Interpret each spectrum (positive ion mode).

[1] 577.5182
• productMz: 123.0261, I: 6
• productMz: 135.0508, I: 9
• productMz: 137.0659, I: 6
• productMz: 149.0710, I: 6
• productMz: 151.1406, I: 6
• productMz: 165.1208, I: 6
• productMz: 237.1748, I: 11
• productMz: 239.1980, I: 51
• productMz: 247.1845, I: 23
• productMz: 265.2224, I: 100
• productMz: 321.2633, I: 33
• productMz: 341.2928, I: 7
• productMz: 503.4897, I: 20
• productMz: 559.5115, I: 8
Composition C37H69O4+; not identified further. A better scan would help confirm this. Much of the strong signal is not assigned to this ion. Observed at 3946 s.

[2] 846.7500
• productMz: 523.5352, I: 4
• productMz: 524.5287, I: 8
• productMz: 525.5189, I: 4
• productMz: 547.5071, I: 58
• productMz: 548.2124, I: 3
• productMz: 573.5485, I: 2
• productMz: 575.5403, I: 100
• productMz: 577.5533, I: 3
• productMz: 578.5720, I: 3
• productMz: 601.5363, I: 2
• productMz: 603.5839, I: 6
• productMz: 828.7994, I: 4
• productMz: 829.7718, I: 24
Tentative composition C53H100NO6+. Observed at 3949 s.
Assigned peaks: 575.5403 = C38H71O3+; 547.5071 = C36H67O3+

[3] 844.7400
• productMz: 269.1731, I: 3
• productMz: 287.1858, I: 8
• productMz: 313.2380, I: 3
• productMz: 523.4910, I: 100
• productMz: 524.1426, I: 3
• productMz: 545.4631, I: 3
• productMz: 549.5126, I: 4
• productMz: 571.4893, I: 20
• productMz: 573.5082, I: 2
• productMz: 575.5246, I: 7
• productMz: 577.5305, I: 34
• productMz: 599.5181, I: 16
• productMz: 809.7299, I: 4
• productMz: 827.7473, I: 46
Tentative composition C53H98NO6+. Observed at 3951 s.

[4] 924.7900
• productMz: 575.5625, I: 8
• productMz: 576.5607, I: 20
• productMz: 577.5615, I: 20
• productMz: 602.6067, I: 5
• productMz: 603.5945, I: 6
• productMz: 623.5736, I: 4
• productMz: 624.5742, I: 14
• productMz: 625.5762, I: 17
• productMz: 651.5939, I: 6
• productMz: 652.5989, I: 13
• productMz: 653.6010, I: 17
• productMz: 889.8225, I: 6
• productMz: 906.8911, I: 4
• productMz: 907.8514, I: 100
Tentative composition C59H104NO6+. What was isolated is the M+2 isotope of that ion. Observed at 3953 s.

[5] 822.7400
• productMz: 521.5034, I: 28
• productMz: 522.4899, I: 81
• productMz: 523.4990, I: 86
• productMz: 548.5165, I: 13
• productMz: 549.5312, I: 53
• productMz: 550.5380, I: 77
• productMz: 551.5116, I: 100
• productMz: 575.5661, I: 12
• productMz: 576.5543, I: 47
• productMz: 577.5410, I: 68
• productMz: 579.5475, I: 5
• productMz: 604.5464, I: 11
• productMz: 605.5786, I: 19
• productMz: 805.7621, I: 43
Tentative composition C51H98NO6+. What was isolated is the M+2 isotope of that ion. Observed at 3954 s.

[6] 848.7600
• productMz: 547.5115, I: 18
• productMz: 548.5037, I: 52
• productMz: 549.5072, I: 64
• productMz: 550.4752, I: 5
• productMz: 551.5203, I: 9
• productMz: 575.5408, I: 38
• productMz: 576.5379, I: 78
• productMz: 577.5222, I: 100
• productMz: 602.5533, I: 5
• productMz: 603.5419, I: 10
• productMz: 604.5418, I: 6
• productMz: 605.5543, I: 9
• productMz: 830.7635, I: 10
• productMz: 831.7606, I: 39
Tentative composition C53H100NO6+. What was isolated is the M+2 isotope of that ion. Observed at 3958 s.

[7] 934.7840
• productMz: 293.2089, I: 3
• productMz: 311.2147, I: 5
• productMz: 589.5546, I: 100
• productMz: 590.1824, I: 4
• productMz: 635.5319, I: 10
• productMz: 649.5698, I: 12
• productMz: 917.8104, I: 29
C60H104NO6+; most likely C60H100O6 as [M+NH4]+. No structure assigned. Class: Glycerolipids. A better scan would help confirm this. Observed at 3962 s.
Assigned peaks: 589.5546 = C39H73O3+

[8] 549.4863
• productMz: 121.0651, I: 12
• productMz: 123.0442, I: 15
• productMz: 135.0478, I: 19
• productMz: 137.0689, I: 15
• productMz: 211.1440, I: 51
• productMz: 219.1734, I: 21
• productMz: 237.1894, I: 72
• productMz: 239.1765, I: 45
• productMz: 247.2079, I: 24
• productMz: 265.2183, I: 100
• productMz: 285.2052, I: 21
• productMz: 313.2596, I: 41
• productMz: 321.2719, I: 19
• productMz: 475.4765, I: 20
Composition C35H65O4+; not identified further. A better scan would help confirm this. Observed at 3965 s.

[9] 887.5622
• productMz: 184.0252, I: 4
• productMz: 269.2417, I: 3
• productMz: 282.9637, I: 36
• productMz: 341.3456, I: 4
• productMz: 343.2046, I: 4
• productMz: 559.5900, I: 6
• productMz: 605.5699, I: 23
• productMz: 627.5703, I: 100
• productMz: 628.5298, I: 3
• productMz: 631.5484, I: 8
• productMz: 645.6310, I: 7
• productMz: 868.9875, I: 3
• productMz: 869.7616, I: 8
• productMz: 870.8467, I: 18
C45H85NaO13P+; most likely C45H85O13P as [M+Na]+. No structure assigned. Class: Glycerophospholipids. A better scan would help confirm this. Observed at 3970 s.
Assigned peaks: 631.5484 = C37H75O7+

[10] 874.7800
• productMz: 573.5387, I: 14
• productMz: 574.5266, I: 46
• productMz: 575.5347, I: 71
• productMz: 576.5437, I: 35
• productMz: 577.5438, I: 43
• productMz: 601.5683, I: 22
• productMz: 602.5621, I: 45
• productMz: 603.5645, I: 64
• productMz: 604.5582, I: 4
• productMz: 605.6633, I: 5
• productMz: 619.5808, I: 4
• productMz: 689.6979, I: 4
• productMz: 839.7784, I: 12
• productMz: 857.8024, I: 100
Composition C55H104NO6+; not identified further. A better scan would help confirm this. Observed at 3974 s.

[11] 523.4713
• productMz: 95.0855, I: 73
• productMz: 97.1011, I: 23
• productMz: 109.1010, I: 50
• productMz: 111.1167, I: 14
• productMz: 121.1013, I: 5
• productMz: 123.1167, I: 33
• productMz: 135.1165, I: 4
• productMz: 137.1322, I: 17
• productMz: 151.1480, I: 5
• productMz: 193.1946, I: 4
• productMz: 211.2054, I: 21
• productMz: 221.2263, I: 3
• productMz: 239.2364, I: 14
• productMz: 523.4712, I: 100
Tentative composition C33H63O4+. Observed at 3976 s.
Assigned peaks: 523.4712 = C33H63O4+ (precursor); 239.2364 = C16H31O+; 221.2263 = C16H29+; 211.2054 = C14H27O+; 193.1946 = C14H25+; 151.1480 = C11H19+; 137.1322 = C10H17+; 135.1165 = C10H15+; 123.1167 = C9H15+; 121.1013 = C9H13+; 111.1167 = C8H15+; 109.1010 = C8H13+; 97.1011 = C7H13+; 95.0855 = C7H11+

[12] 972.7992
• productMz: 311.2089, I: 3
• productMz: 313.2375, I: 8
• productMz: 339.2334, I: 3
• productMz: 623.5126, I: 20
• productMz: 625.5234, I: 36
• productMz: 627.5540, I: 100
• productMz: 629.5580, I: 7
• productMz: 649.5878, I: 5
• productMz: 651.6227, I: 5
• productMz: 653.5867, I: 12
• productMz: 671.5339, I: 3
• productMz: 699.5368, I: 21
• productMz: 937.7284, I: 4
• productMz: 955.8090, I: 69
Tentative composition C63H106NO6+. A better scan would help confirm this. Observed at 3979 s.
Assigned peaks: 699.5368 = C47H71O4+; 653.5867 = C44H77O3+; 649.5878 = C45H77O2+; 627.5540 = C38H75O6+; 625.5234 = C44H67NO+•; 623.5126 = C37H69NO6+•; 313.2375 = C18H33O4+

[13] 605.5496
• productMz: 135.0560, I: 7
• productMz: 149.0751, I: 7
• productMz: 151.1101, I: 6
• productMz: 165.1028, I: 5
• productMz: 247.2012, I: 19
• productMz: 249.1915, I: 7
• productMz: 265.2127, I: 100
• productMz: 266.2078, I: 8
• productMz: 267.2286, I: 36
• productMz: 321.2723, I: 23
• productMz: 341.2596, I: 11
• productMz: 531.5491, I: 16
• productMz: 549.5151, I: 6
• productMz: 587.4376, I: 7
Composition C39H73O4+; not identified further. A better scan would help confirm this. Observed at 3981 s.

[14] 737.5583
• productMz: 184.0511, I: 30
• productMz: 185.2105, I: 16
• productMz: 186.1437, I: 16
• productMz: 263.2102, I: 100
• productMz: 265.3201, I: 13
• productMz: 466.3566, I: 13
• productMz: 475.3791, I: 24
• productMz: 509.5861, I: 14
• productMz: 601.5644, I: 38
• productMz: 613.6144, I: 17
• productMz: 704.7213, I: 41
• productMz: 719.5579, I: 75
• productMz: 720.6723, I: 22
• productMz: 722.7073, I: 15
Tentative composition C42H78N2O6P+. A better scan would help confirm this. Observed at 3985 s.

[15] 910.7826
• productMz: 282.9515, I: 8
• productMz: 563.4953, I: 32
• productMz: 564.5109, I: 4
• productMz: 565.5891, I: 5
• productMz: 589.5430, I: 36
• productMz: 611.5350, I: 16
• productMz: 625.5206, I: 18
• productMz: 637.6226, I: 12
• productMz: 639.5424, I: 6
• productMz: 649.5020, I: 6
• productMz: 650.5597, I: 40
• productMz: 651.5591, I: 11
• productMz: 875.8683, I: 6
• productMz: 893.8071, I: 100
Tentative composition C58H104NO6+. Observed at 3986 s.

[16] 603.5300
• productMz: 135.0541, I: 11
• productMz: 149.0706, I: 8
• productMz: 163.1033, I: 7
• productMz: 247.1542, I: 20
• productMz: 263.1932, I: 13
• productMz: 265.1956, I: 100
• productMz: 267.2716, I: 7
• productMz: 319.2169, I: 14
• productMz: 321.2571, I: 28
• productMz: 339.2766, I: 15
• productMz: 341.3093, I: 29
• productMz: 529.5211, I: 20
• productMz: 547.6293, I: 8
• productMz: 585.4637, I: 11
Tentative composition C39H71O4+. A better scan would help confirm this. Observed at 3987 s.

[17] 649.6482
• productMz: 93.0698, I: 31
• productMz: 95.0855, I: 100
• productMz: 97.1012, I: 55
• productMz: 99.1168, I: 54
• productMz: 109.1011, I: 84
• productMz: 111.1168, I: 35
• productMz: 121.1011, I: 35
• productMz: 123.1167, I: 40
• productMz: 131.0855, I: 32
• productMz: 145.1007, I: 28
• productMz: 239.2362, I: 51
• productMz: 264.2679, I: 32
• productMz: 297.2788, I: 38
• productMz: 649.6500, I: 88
Formula candidates: C43H85O3+ 0.83. The first would be C43H84O3 as [M+H]+. Assuming C43H85O3+: peaks explained: 297.2788 C19H37O2+, 239.2362 C16H31O+, 145.1007 C11H13+, 131.0855 C10H11+, 123.1167 C9H15+, 121.1011 C9H13+, 111.1168 C8H15+, 109.1011 C8H13+, 99.1168 C7H15+, 97.1012 C7H13+, 95.0855 C7H11+, 93.0698 C7H9+. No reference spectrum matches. Observed at 3989 s.

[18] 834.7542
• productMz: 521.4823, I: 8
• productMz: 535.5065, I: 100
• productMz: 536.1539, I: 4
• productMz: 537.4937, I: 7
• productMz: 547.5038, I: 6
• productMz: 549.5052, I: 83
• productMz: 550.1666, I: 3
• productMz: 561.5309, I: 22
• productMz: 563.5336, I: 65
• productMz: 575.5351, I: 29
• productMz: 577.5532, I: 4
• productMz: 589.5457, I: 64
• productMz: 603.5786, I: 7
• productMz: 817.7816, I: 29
Tentative composition C52H100NO6+. A better scan would help confirm this. Observed at 3995 s.

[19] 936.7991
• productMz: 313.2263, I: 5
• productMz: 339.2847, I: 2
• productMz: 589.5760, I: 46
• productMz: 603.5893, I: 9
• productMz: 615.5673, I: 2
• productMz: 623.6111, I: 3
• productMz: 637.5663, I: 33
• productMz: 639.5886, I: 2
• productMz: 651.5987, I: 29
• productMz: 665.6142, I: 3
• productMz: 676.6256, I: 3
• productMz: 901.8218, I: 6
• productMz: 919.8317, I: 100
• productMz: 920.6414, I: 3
Tentative composition C60H106NO6+. Observed at 3997 s.

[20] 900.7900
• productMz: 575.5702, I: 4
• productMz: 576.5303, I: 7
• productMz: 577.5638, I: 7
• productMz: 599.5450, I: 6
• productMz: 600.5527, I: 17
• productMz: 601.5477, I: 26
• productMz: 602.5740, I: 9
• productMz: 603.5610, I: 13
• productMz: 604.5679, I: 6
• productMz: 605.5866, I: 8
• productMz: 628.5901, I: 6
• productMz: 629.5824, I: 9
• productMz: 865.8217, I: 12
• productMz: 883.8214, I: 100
Tentative composition C57H104NO6+. What was isolated is the M+2 isotope of that ion. Observed at 3998 s.

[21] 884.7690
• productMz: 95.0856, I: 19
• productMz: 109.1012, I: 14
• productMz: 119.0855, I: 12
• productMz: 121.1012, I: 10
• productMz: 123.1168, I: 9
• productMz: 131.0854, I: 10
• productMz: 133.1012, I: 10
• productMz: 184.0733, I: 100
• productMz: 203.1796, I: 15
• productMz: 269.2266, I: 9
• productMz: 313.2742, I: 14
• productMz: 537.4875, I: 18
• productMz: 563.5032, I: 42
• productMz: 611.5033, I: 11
Fragments with one fitting formula: 133.1012 C10H13+, 131.0854 C10H11+, 123.1168 C9H15+, 121.1012 C9H13+, 119.0855 C9H11+, 109.1012 C8H13+, 95.0856 C7H11+. No formula scored well. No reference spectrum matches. Observed at 3998 s.

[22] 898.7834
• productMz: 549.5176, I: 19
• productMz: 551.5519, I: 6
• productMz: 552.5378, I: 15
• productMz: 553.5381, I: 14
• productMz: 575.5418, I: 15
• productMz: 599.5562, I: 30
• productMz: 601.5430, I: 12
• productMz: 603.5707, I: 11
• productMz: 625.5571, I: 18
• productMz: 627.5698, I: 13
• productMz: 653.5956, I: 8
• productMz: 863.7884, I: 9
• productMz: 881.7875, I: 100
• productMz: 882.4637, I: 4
Tentative composition C57H104NO6+. Observed at 4008 s.

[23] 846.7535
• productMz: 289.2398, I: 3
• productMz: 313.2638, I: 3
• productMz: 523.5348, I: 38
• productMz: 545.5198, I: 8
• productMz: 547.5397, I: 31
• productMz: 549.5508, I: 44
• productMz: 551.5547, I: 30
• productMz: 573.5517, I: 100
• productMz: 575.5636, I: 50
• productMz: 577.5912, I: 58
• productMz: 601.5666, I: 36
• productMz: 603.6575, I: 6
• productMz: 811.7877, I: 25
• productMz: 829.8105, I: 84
Tentative composition C53H100NO6+. Observed at 4009 s.

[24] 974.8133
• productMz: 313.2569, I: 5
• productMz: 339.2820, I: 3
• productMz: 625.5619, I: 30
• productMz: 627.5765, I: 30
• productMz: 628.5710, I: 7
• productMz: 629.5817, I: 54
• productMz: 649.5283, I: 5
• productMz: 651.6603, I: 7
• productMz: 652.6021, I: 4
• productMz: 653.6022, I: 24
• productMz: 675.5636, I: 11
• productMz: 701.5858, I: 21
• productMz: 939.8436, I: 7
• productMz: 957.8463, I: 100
Tentative composition C63H108NO6+. A better scan would help confirm this. Observed at 4010 s.

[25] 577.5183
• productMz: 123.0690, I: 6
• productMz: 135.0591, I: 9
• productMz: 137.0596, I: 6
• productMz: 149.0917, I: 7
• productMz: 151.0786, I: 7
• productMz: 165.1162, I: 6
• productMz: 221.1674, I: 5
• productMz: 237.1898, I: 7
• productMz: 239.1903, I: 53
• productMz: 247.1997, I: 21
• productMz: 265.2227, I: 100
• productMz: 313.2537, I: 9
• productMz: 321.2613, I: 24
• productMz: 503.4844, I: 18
Tentative composition C37H69O4+. A better scan would help confirm this. Much of the strong signal is not assigned to this ion. Observed at 4011 s.

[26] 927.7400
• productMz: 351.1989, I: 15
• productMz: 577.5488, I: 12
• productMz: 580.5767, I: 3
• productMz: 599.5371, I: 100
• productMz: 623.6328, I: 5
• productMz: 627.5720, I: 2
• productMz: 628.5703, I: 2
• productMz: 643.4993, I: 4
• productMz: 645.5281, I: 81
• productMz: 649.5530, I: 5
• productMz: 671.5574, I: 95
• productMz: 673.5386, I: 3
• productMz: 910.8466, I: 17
Tentative composition C59H100NaO6+. Observed at 4012 s.
Assigned peaks: 623.6328 = C41H83O3+

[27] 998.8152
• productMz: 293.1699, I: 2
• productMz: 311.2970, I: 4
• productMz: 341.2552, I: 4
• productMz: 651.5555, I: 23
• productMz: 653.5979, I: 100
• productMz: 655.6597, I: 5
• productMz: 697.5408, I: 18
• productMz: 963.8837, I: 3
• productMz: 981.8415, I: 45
Tentative composition C65H108NO6+. Observed at 4013 s.
Assigned peaks: 697.5408 = C44H73O6+; 655.6597 = C42H87O4+; 653.5979 = C48H77+; 651.5555 = C40H75O6+

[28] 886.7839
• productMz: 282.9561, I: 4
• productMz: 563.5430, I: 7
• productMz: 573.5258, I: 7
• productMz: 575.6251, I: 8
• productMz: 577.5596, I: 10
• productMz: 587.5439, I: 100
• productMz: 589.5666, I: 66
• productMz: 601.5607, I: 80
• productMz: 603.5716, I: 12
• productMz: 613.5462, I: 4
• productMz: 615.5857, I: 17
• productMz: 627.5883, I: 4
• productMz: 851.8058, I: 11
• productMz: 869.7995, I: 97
Tentative composition C56H104NO6+. A better scan would help confirm this. Observed at 4018 s.

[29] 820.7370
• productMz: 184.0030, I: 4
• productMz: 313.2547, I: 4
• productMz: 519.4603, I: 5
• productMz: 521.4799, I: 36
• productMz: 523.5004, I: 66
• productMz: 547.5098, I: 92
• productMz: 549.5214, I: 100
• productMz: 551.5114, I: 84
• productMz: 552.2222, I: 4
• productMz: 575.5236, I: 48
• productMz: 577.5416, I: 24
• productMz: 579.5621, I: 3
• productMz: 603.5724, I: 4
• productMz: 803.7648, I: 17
Composition C51H98NO6+; not identified further. Class: Glycerolipids. A better scan would help confirm this. Observed at 4018 s.
Assigned peaks: 575.5236 = C34H71O6+; 549.5214 = C36H69O3+; 547.5098 = C36H67O3+; 519.4603 = C30H63O6+

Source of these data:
Organism: Homo sapiens
Acquired on: LTQ Orbitrap Velos
Preparation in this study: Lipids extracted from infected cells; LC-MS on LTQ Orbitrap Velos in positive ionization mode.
Sample metadata: dose: MOI 5; strain: 2B4; material: cells; treatment: icSARS-CoV delta ORF6 mutant infection; time: 12 h post-infection; method: lipidomics, positive ionization, LTQ Orbitrap Velos
Dataset: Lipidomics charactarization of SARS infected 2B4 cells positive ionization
Keywords: proteomics
